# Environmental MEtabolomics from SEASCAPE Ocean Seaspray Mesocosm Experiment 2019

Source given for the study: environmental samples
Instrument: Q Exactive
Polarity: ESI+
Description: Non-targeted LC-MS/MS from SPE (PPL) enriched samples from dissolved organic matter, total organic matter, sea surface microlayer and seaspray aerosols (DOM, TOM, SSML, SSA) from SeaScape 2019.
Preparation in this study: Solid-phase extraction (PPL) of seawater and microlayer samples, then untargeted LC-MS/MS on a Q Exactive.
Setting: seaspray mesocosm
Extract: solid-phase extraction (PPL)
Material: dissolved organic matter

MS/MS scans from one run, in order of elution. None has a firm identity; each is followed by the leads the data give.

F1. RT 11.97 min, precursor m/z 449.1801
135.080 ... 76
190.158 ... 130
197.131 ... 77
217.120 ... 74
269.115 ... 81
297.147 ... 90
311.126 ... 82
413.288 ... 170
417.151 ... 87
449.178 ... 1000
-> Tentative composition C23H29O9+.

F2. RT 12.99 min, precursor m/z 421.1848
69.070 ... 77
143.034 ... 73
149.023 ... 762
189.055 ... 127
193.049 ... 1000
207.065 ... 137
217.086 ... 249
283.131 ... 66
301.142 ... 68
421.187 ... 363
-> Tentative composition C22H29O8+.
Chance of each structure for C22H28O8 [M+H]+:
COc1c(C)c2c(c(OCCCCC(=O)O)c1CC=C(C)CCC(=O)O)C(=O)OC2 20%
something else 80%
Peaks:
69.070 C5H9+
143.034 C6H7O4+
149.023 C8H5O3+
189.055 C11H9O3+
193.049 C10H9O4+
207.065 C11H11O4+
217.086 C13H13O3+
301.142 C18H21O4+ (C4H8O4 lost)
421.187 C22H29O8+ (precursor)

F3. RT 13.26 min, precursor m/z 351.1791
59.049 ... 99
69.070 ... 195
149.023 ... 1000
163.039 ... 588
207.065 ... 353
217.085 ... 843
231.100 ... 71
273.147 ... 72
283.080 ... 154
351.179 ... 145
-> Tentative composition C19H27O6+.
Peaks:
59.049 C3H7O+
69.070 C5H9+
149.023 C8H5O3+
163.039 C9H7O3+ (C10H20O3 lost)
207.065 C11H11O4+ (C8H16O2 lost)
217.085 C13H13O3+ (C6H14O3 lost)
273.147 C17H21O3+ (C2H6O3 lost)
351.179 C19H27O6+ (precursor)

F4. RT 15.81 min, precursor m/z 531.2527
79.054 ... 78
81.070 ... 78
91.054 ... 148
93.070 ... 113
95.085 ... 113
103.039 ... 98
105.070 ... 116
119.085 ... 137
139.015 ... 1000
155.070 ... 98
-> By mass alone: 155.070 C8H11O3+, 119.085 C9H11+, 105.070 C8H9+, 103.039 C4H7O3+, 95.085 C7H11+, 93.070 C7H9+, 91.054 C7H7+, 81.070 C6H9+, 79.054 C6H7+.

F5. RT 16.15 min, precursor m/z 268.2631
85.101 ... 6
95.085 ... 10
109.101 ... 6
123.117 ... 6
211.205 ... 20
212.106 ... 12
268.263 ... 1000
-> Tentative composition C17H34NO+.
Peaks:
85.101 C6H13+ (C11H21NO lost)
95.085 C7H11+ (C10H23NO lost)
109.101 C8H13+ (C9H21NO lost)
123.117 C9H15+ (C8H19NO lost)
211.205 C14H27O+ (C3H7N lost)
268.263 C17H34NO+ (precursor)

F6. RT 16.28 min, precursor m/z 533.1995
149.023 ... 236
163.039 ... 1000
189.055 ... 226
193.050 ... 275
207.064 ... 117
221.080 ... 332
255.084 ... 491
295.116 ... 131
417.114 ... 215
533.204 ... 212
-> Unassigned.

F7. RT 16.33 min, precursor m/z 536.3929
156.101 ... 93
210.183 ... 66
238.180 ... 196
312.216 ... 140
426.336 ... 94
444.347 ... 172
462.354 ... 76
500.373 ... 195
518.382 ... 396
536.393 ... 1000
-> Tentative composition C31H54NO6+.
Peaks:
156.101 C8H14NO2+
238.180 C14H24NO2+
312.216 C17H30NO4+
426.336 C28H44NO2+ (C3H10O4 lost)
444.347 C28H46NO3+ (C3H8O3 lost)
500.373 C31H50NO4+ (2 H2O lost)
518.382 C31H52NO5+ (H2O lost)
536.393 C31H54NO6+ (precursor)

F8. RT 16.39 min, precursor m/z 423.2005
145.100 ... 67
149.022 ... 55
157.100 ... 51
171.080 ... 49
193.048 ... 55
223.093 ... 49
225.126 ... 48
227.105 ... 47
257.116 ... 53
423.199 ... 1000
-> Tentative composition C22H31O8+.

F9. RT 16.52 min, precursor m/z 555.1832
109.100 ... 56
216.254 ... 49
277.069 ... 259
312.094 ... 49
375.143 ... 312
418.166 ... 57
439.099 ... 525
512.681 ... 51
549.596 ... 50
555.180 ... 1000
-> Tentative composition C27H32NaO11+.
Peaks:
109.100 C8H13+
277.069 C14H13O6+
375.143 C20H23O7+ (C7H9NaO4 lost)
439.099 C21H20NaO9+ (C6H12O2 lost)
555.180 C27H32NaO11+ (precursor)

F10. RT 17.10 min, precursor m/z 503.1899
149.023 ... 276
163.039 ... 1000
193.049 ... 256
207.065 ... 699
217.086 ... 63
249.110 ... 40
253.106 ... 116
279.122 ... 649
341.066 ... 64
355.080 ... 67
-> Candidate ion formulas, none certain: C26H31O10+ (score 0.81, explains 92%). Under C26H31O10+: fragment formulas: 355.080 C19H15O7+, 341.066 C18H13O7+, 279.122 C15H19O5+, 253.106 C13H17O5+, 217.086 C13H13O3+, 207.065 C11H11O4+, 193.049 C10H9O4+, 163.039 C9H7O3+, 149.023 C8H5O3+.

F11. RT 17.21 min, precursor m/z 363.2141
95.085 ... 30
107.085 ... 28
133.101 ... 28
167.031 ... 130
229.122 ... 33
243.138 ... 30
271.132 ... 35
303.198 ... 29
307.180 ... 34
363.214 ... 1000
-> By mass alone: 133.101 C10H13+, 107.085 C8H11+, 95.085 C7H11+.

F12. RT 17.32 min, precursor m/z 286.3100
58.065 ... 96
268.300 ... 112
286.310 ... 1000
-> Ion formula C18H40NO+; adduct and structure open. A better scan would help confirm this.

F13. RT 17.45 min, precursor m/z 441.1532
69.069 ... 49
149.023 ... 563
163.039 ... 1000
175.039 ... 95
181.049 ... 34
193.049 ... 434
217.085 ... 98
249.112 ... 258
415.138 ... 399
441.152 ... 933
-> Tentative composition C24H25O8+.
Chance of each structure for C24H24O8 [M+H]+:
pharacine, O=C1OCCCCOC(=O)c2ccc(cc2)C(=O)OCCCCOC(=O)c2ccc1cc2 8%
O=C1OCCCCCCOC(=O)c2ccc(cc2)C(=O)OCCOC(=O)c2ccc1cc2 (in silico) 4%
something else 88%
Peaks:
69.069 C5H9+
149.023 C8H5O3+
163.039 C9H7O3+
175.039 C10H7O3+
193.049 C10H9O4+
217.085 C13H13O3+
249.112 C14H17O4+ (C10H8O4 lost)
415.138 C22H23O8+ (C2H2 lost)
441.152 C24H25O8+ (precursor)

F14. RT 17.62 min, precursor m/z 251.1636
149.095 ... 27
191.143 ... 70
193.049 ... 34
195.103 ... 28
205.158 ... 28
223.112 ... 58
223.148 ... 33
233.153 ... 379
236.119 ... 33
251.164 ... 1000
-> Tentative composition C15H23O3+. Another ion of the same compound would help confirm this.
Peaks:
149.095 C10H13O+ (C5H10O2 lost)
191.143 C13H19O+ (C2H4O2 lost)
205.158 C14H21O+ (CH2O2 lost)
233.153 C15H21O2+ (H2O lost)
251.164 C15H23O3+ (precursor)

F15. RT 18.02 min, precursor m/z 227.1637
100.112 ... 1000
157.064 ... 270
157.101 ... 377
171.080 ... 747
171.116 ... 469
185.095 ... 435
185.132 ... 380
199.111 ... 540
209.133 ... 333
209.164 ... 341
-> No annotation.

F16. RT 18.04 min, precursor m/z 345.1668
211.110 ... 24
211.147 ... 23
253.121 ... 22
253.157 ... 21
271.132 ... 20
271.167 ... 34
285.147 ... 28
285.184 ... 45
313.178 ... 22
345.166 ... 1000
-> C18H26NaO5+; most likely C18H26O5 as [M+Na]+. No structure assigned. Another ion of the same compound would help confirm this.
Peaks:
211.147 C16H19+ (C2H7NaO5 lost)
253.121 C17H17O2+ (CH9NaO3 lost)
271.132 C17H19O3+ (CH7NaO2 lost)
271.167 C16H24NaO2+ (C2H2O3 lost)
285.147 C18H21O3+ (H5NaO2 lost)
345.166 C18H26NaO5+ (precursor)

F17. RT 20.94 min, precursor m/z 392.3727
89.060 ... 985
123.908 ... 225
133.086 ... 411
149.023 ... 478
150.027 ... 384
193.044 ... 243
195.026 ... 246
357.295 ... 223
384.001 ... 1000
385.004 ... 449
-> Tentative composition C22H50NO4+. The call may need more than this one scan.

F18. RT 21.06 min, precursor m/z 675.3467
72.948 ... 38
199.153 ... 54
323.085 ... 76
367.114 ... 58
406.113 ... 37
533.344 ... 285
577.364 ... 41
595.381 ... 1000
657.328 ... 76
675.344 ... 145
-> C31H57NaO12P+; most likely C31H57O12P as [M+Na]+. No structure assigned. Another ion of the same compound would help confirm this.
Peaks:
595.381 C31H56NaO9+ (HPO3 lost)
675.344 C31H57NaO12P+ (precursor)

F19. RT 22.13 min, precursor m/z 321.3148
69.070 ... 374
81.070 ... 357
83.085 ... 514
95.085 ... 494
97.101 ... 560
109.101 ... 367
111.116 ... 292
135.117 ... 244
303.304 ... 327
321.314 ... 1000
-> C22H41O+; most likely C22H42O2 as [M+H-H2O]+. No structure assigned. Likely class: Fatty Acyls.
Peaks:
69.070 C5H9+
81.070 C6H9+
83.085 C6H11+
95.085 C7H11+
97.101 C7H13+
109.101 C8H13+
111.116 C8H15+
135.117 C10H15+ (C12H26O lost)
303.304 C22H39+ (H2O lost)
321.314 C22H41O+ (precursor)

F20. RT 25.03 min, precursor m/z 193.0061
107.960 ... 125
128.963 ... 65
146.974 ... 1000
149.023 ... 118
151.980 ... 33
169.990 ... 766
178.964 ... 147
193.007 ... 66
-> Likely inorganic or metal-containing ion.

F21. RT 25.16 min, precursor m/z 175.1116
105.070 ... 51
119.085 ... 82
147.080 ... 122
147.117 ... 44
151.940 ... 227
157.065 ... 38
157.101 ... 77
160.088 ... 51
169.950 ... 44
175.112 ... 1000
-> Tentative composition C12H15O+.
Chance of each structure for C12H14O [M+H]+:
2-ethenyl-5,8-dimethylspiro[2.5]octa-4,7-dien-6-one, C=CC1CC12C=C(C)C(=O)C=C2C 13%
9-methyltricyclo[5.2.2.02,6]undeca-5,10-dien-8-one, CC1C(=O)C2C=CC1C1CCC=C21 11%
2-methylidenetetracyclo[6.3.0.01,5.03,7]undecan-4-one, C=C1C2C(=O)C3CC2C2CCCC132 9%
1,2,3,6,7,8-hexahydro-as-indacen-4-ol, Oc1cc2c(c3c1CCC3)CCC2 7%
something else 60%
Peaks:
105.070 C8H9+ (C4H6O lost)
119.085 C9H11+ (C3H4O lost)
147.080 C10H11O+ (C2H4 lost)
147.117 C11H15+ (CO lost)
157.101 C12H13+ (H2O lost)
160.088 C11H12O+•
175.112 C12H15O+ (precursor)
